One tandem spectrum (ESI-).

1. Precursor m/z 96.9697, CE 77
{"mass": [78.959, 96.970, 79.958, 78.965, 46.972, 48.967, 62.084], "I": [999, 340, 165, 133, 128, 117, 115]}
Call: Best ion formula, uncertain: CH2ClO3-. A better scan would help confirm this. RT = 16.6 min.
Structure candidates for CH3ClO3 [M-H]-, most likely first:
chloromethanetriol, OC(O)(O)Cl: 0.21
other: 0.79
Fragment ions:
96.970: precursor
78.959: CClO2- (H2O lost)

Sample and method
Source: Escherichia coli
Instrument: Thermo Orbitrap Exploris 240
Preparation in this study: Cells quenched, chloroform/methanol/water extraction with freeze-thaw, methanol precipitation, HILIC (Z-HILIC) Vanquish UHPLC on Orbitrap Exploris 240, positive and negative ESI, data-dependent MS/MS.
Strain: clinical isolate
Dose: 4x MIC
Material: bacterial cell pellet
Time: 2 h
Project: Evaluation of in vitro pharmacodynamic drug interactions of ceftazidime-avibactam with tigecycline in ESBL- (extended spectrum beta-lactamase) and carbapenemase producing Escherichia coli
